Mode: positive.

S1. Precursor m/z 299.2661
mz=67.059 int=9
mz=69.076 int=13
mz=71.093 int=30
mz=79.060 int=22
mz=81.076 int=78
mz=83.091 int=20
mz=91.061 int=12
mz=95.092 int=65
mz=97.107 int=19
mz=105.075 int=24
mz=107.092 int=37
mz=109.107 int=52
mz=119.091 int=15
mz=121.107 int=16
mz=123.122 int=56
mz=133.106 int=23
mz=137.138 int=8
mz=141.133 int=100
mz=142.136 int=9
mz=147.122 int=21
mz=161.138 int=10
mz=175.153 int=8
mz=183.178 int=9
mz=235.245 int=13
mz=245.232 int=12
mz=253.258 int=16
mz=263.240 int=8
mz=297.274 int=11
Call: No annotation. Observed at 7.5 min.

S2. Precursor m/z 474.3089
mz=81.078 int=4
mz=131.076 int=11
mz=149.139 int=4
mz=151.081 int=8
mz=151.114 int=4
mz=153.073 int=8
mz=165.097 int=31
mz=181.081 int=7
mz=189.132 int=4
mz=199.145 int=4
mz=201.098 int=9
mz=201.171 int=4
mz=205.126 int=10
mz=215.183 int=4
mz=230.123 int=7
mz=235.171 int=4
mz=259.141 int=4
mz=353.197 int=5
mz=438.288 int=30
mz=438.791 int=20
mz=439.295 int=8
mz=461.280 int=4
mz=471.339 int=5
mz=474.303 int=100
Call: Mass differences fit 2 H2O to 438.288. Small ions: 151.114 C10H15O+. Observed at 7.2 min.

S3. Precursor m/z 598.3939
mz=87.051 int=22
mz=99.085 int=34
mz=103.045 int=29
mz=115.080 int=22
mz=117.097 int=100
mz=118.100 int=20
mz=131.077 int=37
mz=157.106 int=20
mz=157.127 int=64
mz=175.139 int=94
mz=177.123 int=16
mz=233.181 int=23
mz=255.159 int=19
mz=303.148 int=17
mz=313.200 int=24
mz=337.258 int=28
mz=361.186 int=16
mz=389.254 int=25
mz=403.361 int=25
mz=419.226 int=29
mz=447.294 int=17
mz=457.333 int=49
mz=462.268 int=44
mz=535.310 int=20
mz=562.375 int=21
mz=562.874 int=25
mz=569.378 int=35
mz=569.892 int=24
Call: Mass differences fit 2 H2O to 562.375. Observed at 7.6 min.

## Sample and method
Sample origin: Mus musculus
MS platform: impact
Health: Chagas disease (infected)
Time: day 35 post-infection
Infection phase: post
Latitude and longitude as deposited: 32.84 N, 117.26 W
Method: LC-MS C18 positive ESI, maXis Impact
Treatment: Trypanosoma cruzi infection (CL+Luc)
Extract: 50% methanol
Material: feces
Accession: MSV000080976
